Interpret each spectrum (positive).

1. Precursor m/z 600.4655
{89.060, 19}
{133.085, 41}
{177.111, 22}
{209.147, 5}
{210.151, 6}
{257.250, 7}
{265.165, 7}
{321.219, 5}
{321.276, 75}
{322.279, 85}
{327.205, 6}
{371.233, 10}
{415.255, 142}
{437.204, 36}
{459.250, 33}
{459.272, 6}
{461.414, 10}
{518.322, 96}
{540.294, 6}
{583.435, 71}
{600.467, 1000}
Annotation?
Likely Polidocanol, CCCCCCCCCCCCOCCOCCOCCOCCOCCOCCOCCOCCOCCO or a close isomer (C30H62O10, [M+NH4]+). Elutes at 1.5 min.

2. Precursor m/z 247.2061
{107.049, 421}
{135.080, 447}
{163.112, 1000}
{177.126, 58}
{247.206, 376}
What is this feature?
Best ion formula, uncertain: C17H27O+. Elutes at 1.6 min.
Fragment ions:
  m/z 107.049 C7H7O+
  m/z 135.080 C9H11O+
  m/z 163.112 C11H15O+
  m/z 247.206 C17H27O+ precursor

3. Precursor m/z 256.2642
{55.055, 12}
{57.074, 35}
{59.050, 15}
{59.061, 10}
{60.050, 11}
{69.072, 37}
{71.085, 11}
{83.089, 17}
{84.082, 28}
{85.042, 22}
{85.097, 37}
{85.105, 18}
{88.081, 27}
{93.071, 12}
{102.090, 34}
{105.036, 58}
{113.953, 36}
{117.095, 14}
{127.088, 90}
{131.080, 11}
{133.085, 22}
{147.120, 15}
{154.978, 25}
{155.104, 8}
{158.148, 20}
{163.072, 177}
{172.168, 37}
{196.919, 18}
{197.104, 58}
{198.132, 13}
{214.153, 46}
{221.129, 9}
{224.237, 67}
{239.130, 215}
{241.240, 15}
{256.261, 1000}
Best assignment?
Precursor loses CH4O to 224.237. Small ions: 59.050 C3H7O+, 55.055 C4H7+. Elutes at 1.6 min.

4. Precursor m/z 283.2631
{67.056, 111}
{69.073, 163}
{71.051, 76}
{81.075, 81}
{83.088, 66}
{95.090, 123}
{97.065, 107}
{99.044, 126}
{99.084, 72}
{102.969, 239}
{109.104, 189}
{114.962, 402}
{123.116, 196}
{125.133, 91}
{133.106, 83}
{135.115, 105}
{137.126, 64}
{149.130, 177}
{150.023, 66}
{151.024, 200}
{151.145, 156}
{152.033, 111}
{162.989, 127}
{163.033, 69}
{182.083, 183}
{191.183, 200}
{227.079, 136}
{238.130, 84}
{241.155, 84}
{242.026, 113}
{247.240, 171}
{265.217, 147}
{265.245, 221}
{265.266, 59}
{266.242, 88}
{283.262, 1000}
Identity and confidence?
Best ion formula, uncertain: C18H35O2+. Elutes at 1.6 min.

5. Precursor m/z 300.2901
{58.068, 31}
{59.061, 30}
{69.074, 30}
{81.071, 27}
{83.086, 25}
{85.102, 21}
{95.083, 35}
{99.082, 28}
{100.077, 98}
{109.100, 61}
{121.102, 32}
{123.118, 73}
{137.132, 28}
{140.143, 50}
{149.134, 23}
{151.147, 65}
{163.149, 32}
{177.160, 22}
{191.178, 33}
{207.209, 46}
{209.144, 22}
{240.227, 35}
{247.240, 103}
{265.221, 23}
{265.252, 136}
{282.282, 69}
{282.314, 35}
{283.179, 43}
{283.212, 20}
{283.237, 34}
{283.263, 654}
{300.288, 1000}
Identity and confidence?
Ion C18H38NO2+, likely [M+H]+ of C18H37NO2; structure open. A better scan would help confirm this. Elutes at 1.6 min.
Fragment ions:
  m/z 81.071 C6H9+
  m/z 100.077 C5H10NO+
  m/z 121.102 C9H13+
  m/z 123.118 C9H15+
  m/z 137.132 C10H17+
  m/z 140.143 C9H18N+
  m/z 163.149 C12H19+
  m/z 265.252 C18H33O+
  m/z 283.263 C18H35O2+
  m/z 300.288 C18H38NO2+ precursor

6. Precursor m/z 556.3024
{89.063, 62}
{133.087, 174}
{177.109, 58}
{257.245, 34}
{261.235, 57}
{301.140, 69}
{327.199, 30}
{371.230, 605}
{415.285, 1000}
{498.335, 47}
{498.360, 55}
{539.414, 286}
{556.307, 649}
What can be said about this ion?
Best ion formula, uncertain: C28H47NO8P+. Elutes at 1.6 min.
Fragment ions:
  m/z 301.140 C11H26O7P+
  m/z 415.285 C26H39O4+
  m/z 556.307 C28H47NO8P+ precursor

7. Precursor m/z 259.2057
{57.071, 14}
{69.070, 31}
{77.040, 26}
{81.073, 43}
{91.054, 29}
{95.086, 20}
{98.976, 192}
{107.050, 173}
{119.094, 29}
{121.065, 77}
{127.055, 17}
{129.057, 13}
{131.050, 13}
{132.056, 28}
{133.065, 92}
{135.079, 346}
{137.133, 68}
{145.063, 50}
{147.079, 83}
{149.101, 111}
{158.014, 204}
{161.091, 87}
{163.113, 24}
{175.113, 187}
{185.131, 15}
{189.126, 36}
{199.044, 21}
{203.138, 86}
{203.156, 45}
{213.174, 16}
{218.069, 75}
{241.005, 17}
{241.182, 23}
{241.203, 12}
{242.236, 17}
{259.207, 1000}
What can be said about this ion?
Best ion formula, uncertain: C18H27O+. A better scan would help confirm this. Elutes at 1.6 min.

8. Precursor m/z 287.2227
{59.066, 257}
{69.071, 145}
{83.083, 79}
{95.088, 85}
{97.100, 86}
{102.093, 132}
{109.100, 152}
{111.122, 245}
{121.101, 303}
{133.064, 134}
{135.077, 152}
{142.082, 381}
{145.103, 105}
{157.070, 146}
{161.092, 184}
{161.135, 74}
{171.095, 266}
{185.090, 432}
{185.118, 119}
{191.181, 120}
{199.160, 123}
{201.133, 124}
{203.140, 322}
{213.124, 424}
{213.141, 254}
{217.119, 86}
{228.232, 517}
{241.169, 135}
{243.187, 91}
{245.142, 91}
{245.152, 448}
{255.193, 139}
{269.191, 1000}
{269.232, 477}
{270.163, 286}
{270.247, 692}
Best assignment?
Best ion formula, uncertain: C16H31O4+. A better scan would help confirm this. Elutes at 1.6 min.

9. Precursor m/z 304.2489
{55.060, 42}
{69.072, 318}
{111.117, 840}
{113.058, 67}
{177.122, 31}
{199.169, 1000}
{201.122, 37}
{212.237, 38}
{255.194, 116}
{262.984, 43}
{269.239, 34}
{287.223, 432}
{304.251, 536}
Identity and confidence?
Precursor loses NH3 to 287.223. Candidate ion formulas, none certain: C16H34NO4+, score 0.87. Assuming C16H34NO4+: peaks explained: 287.223 C16H31O4+, 199.169 C12H23O2+, 111.117 C8H15+. Elutes at 1.6 min.

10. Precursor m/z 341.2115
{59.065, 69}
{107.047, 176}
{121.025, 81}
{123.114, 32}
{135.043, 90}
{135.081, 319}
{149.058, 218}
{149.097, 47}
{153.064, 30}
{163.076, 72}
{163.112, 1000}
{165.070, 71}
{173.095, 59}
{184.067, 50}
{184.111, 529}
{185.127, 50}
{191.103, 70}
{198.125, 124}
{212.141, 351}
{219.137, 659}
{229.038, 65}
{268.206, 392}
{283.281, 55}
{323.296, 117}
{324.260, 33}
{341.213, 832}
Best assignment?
Ion C22H29O3+, likely [M+H]+ of C22H28O3; structure open. Elutes at 1.6 min.
Fragment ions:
  m/z 135.081 C9H11O+
  m/z 149.097 C10H13O+
  m/z 163.076 C10H11O2+
  m/z 163.112 C11H15O+
  m/z 165.070 C13H9+
  m/z 173.095 C12H13O+
  m/z 219.137 C14H19O2+
  m/z 341.213 C22H29O3+ precursor

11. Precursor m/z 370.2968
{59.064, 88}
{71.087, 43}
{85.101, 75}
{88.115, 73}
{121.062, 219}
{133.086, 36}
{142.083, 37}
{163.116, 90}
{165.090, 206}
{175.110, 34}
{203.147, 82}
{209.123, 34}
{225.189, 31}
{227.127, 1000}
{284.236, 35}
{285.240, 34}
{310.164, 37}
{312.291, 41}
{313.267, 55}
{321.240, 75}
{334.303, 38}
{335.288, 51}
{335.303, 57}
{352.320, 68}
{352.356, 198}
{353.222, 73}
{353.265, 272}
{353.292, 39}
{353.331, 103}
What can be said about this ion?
Small ions: 85.101 C6H13+. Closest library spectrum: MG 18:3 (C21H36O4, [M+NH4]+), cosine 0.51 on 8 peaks; too weak to name it. Elutes at 1.6 min.

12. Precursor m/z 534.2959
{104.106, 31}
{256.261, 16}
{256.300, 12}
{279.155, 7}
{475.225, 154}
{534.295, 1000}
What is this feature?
A weak lead: LPC 16:0, C24H50NO7P, [M+K]+. Elutes at 1.6 min.
Fragment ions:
  m/z 256.300 C17H38N+
  m/z 475.225 C21H41KO7P+
  m/z 534.295 C24H50KNO7P+ precursor

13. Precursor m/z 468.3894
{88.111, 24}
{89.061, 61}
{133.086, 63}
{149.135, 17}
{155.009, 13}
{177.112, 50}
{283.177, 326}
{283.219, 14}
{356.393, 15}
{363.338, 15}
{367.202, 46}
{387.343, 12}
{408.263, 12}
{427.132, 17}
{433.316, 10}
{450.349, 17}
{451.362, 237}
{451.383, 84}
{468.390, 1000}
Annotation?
Tentatively Hexaethylene glycol monododecyl ether, CCCCCCCCCCCCOCCOCCOCCOCCOCCOCCO or a related isomer (C24H50O7, [M+NH4]+). A better scan would help confirm this. Elutes at 1.7 min.
Ranked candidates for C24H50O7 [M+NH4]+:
  Hexaethylene glycol monododecyl ether, CCCCCCCCCCCCOCCOCCOCCOCCOCCOCCO (61%)
  other (39%)
Fragment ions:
  m/z 283.177 C12H27O7+
  m/z 451.362 C24H51O7+
  m/z 468.390 C24H54NO7+ precursor

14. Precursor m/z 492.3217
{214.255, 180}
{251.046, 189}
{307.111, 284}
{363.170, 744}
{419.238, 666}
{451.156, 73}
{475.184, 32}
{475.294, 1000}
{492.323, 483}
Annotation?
Ion C28H47NO4P+, likely [M+NH4]+ of C28H43O4P; structure open. Elutes at 1.7 min.
Ranked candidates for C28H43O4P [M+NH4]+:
  bis(2,4-ditert-butylphenyl) hydrogen phosphate, CC(C)(C)c1ccc(OP(=O)(O)Oc2ccc(C(C)(C)C)cc2C(C)(C)C)c(C(C)(C)C)c1 (43%)
  other (57%)
Fragment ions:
  m/z 251.046 C12H12O4P+
  m/z 307.111 C16H20O4P+
  m/z 363.170 C20H28O4P+
  m/z 419.238 C24H36O4P+
  m/z 492.323 C28H47NO4P+ precursor

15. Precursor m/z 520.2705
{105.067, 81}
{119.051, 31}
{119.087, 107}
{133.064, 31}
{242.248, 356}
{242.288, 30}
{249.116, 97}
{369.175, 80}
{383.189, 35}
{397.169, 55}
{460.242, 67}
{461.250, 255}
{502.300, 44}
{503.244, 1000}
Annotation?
Precursor loses NH3 to 503.244. Elutes at 1.7 min.

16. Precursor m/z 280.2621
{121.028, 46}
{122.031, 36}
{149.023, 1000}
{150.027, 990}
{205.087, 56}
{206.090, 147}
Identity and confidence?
Best ion formula, uncertain: C18H34NO+. Another ion of the same compound would help confirm this. Much of the strong signal is not assigned to this ion. Elutes at 1.7 min.

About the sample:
Source: Mus musculus
Strain: C57BL/6
Time: 24 weeks of age
Treatment: high-fat diet, diet reversed to control
Material: sciatic nerve
Data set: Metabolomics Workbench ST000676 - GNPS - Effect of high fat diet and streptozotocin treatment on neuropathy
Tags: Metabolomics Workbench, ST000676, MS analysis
